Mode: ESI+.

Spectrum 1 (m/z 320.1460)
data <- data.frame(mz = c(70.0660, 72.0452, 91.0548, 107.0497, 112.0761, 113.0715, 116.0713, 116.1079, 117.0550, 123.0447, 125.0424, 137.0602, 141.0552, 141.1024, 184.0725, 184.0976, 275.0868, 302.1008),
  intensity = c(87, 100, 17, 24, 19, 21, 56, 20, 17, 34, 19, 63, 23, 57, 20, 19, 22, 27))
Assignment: Tentative formulas, best first: C12H22N3O7+ 0.60. If right, neutral C12H21N3O7, [M+H]+. If C12H22N3O7+: peaks explained: 184.0976 C9H14NO3+, 184.0725 C7H10N3O3+, 141.1024 C7H13N2O+, 141.0552 C7H9O3+, 137.0602 C8H9O2+, 123.0447 C7H7O2+, 117.0550 C5H9O3+, 116.1079 C6H14NO+, 116.0713 C5H10NO2+, 113.0715 C5H9N2O+, 112.0761 C6H10NO+, 107.0497 C7H7O+, 91.0548 C7H7+, 72.0452 C3H6NO+, 70.0660 C4H8N+. Elutes at 2.5 min.

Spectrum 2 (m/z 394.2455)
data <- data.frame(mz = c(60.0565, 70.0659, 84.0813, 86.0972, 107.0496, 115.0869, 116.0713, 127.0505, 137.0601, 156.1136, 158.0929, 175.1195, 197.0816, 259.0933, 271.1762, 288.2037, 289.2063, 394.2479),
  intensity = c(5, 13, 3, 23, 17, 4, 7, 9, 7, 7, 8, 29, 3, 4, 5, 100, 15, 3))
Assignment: Tentative composition C19H32N5O4+. Elutes at 2.5 min.
Annotated peaks: 394.2479 precursor; 288.2037 C12H26N5O3+; 175.1195 C6H15N4O2+; 158.0929 C6H12N3O2+; 156.1136 C7H14N3O+; 137.0601 C8H9O2+; 127.0505 C5H7N2O2+; 116.0713 C5H10NO2+; 107.0496 C7H7O+; 86.0972 C5H12N+; 70.0659 C4H8N+

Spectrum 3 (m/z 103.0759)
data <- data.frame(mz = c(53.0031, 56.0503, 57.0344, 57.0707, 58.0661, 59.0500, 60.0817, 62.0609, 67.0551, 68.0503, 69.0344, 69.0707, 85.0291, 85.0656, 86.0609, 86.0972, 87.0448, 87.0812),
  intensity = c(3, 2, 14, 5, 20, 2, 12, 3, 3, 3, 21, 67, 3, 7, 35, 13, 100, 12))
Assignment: Precursor loses C2H6O to 57.0344. Small ions: 87.0812 C5H11O+, 87.0448 C4H7O2+, 85.0656 C5H9O+, 69.0707 C5H9+. Elutes at 2.5 min.

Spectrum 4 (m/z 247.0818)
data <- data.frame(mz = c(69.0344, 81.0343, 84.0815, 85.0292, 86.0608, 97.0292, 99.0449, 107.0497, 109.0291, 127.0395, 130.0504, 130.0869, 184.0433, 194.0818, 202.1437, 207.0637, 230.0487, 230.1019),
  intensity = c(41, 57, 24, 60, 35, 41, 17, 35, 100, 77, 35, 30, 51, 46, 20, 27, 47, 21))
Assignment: Precursor loses C6H10O5 to 85.0292. Small ions: 130.0504 C5H8NO3+, 127.0395 C6H7O3+, 109.0291 C6H5O2+, 107.0497 C7H7O+, 99.0449 C5H7O2+, 97.0292 C5H5O2+, 86.0608 C4H8NO+, 85.0292 C4H5O2+, 84.0815 C5H10N+, 81.0343 C5H5O+, 69.0344 C4H5O+. Often a marker: 84.0815 (lysine or pipecolate immonium); isomers are possible. Elutes at 2.5 min.

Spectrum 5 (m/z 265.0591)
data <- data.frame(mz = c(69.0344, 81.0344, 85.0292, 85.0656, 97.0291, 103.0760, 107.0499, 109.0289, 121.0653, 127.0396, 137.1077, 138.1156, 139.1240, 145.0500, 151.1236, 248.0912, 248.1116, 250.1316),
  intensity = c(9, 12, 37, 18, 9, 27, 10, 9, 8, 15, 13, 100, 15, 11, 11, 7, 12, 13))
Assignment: Small ions: 127.0396 C6H7O3+, 109.0289 C6H5O2+, 107.0499 C7H7O+, 103.0760 C5H11O2+, 97.0291 C5H5O2+, 85.0656 C5H9O+, 85.0292 C4H5O2+, 81.0344 C5H5O+. Tentative formulas, best first: C8H14N2O6P+ 0.16. Elutes at 2.5 min.

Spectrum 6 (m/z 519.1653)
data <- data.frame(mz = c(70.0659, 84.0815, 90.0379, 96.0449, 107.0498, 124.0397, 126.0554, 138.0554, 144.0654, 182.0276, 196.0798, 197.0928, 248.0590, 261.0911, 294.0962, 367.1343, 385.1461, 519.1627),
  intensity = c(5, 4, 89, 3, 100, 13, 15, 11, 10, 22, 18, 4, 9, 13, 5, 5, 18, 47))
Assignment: Small ions: 138.0554 C7H8NO2+, 126.0554 C6H8NO2+, 124.0397 C6H6NO2+, 107.0498 C7H7O+. Tentative formulas, best first: C21H31N2O11S+ 0.12. Elutes at 2.5 min.

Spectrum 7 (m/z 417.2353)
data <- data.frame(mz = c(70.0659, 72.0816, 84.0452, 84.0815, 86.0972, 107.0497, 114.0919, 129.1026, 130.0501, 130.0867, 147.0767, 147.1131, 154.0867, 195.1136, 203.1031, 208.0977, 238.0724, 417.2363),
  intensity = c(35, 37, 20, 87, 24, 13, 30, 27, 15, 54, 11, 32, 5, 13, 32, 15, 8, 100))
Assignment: Tentative composition C18H33N4O7+. This spectrum alone may not be enough to confirm it. Elutes at 2.5 min.
Annotated peaks: 417.2363 precursor; 208.0977 C11H14NO3+; 203.1031 C8H15N2O4+; 195.1136 C10H15N2O2+; 154.0867 C8H12NO2+; 147.1131 C6H15N2O2+; 147.0767 C5H11N2O3+; 130.0867 C6H12NO2+; 130.0501 C5H8NO3+; 129.1026 C6H13N2O+; 114.0919 C6H12NO+; 107.0497 C7H7O+; 86.0972 C5H12N+; 84.0815 C5H10N+; 84.0452 C4H6NO+; 72.0816 C4H10N+; 70.0659 C4H8N+

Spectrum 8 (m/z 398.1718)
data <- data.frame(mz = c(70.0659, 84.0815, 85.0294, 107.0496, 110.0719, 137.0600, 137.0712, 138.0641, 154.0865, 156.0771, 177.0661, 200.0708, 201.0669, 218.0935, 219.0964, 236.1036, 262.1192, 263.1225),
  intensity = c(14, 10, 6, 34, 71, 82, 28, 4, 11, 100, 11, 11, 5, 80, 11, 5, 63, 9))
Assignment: Likely formula C21H23N3O5 ([M+H]+, ion C21H24N3O5+). Class: Carboxylic acids and derivatives. Elutes at 2.5 min.
Annotated peaks: 262.1192 C13H16N3O3+; 236.1036 C11H14N3O3+; 218.0935 C11H12N3O2+; 201.0669 C11H9N2O2+; 200.0708 C12H10NO2+; 177.0661 C9H9N2O2+; 156.0771 C6H10N3O2+; 154.0865 C8H12NO2+; 137.0712 C7H9N2O+; 137.0600 C8H9O2+; 110.0719 C5H8N3+; 107.0496 C7H7O+; 85.0294 C4H5O2+; 84.0815 C5H10N+; 70.0659 C4H8N+

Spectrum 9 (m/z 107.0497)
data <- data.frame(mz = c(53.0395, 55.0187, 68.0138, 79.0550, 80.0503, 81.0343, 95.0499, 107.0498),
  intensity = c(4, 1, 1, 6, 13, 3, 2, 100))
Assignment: The ion is C7H7O+. Elutes at 2.5 min.
Annotated peaks: 107.0498 precursor; 81.0343 C5H5O+ loss of C2H2; 79.0550 C6H7+ loss of CO; 55.0187 C3H3O+ loss of C4H4; 53.0395 C4H5+ loss of C3H2O

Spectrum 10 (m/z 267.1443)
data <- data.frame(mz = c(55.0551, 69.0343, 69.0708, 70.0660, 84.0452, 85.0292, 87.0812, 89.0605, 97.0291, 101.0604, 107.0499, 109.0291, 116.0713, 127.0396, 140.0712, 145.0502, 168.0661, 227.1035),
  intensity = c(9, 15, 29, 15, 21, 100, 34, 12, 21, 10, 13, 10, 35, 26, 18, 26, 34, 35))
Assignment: Precursor loses C6H12O6 to 87.0812. Small ions: 168.0661 C8H10NO3+, 140.0712 C7H10NO2+, 116.0713 C5H10NO2+, 101.0604 C5H9O2+, 89.0605 C4H9O2+, 87.0812 C5H11O+, 84.0452 C4H6NO+, 70.0660 C4H8N+. Often a marker: 84.0452 (glutamate or glutamine fragment), 70.0660 (proline immonium); isomers are possible. Elutes at 2.5 min.

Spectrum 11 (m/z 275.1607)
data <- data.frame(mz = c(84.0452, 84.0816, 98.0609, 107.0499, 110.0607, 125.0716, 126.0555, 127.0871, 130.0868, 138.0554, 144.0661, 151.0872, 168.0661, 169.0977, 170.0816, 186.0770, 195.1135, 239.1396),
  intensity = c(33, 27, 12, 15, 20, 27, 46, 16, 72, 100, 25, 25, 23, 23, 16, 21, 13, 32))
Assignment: Tentative composition C12H23N2O5+. Elutes at 2.5 min.
Annotated peaks: 239.1396 C12H19N2O3+ loss of 2 H2O; 195.1135 C10H15N2O2+ loss of C2H8O3; 186.0770 C8H12NO4+ loss of C4H11NO; 170.0816 C8H12NO3+; 169.0977 C8H13N2O2+; 151.0872 C8H11N2O+; 144.0661 C6H10NO3+; 138.0554 C7H8NO2+; 130.0868 C6H12NO2+; 127.0871 C6H11N2O+; 126.0555 C6H8NO2+; 125.0716 C6H9N2O+; 110.0607 C6H8NO+; 107.0499 C7H7O+; 98.0609 C5H8NO+; 84.0816 C5H10N+; 84.0452 C4H6NO+

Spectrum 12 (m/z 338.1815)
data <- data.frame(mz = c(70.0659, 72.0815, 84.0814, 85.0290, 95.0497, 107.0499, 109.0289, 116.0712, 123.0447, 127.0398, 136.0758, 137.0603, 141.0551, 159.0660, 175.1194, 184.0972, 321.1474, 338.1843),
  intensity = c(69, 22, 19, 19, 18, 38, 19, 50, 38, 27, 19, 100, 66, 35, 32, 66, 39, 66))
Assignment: Tentative formulas, best first: C14H28NO8+ 0.80. If C14H28NO8+: fragments: 184.0972 C9H14NO3+, 159.0660 C7H11O4+, 141.0551 C7H9O3+, 137.0603 C8H9O2+, 127.0398 C6H7O3+, 123.0447 C7H7O2+, 109.0289 C6H5O2+, 107.0499 C7H7O+, 95.0497 C6H7O+, 85.0290 C4H5O2+. Elutes at 2.5 min.

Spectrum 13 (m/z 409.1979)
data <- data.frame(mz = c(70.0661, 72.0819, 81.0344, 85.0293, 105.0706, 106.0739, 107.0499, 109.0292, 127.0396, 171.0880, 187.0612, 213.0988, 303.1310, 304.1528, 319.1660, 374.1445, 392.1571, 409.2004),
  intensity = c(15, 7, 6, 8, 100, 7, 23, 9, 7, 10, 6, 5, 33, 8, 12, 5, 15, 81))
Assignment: Small ions: 127.0396 C6H7O3+, 109.0292 C6H5O2+, 107.0499 C7H7O+, 105.0706 C8H9+, 85.0293 C4H5O2+, 81.0344 C5H5O+. Elutes at 2.5 min.

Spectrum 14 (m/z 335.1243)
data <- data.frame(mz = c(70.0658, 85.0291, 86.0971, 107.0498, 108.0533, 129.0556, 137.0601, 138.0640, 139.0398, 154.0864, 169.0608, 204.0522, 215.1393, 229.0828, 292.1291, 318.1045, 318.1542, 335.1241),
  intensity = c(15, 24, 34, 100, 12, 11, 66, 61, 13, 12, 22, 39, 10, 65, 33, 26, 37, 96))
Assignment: Tentative composition C16H19N2O6+. This spectrum alone may not be enough to confirm it. Elutes at 2.6 min.
Annotated peaks: 335.1241 precursor; 229.0828 C9H13N2O5+; 204.0522 C7H10NO6+; 169.0608 C7H9N2O3+; 154.0864 C8H12NO2+; 139.0398 C7H7O3+; 137.0601 C8H9O2+; 129.0556 C6H9O3+; 107.0498 C7H7O+; 86.0971 C5H12N+; 85.0291 C4H5O2+; 70.0658 C4H8N+

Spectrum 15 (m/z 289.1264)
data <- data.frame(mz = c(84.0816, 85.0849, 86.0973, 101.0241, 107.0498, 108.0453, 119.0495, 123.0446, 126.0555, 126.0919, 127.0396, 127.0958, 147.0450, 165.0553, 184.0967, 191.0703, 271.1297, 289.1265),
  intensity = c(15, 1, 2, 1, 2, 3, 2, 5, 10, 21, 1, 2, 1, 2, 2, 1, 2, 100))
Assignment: Small ions: 126.0919 C7H12NO+, 126.0555 C6H8NO2+, 123.0446 C7H7O2+, 108.0453 C6H6NO+, 107.0498 C7H7O+, 86.0973 C5H12N+, 84.0816 C5H10N+. Often a marker: 84.0816 (lysine or pipecolate immonium); isomers are possible. Elutes at 2.6 min.

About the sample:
Species: Cyrtopodium glutiniferum
Acquired on: Q Exactive Plus
Preparation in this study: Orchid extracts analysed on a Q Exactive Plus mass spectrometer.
Title: Cyrtopodium glutiniferum Atlantic Forest
Accession: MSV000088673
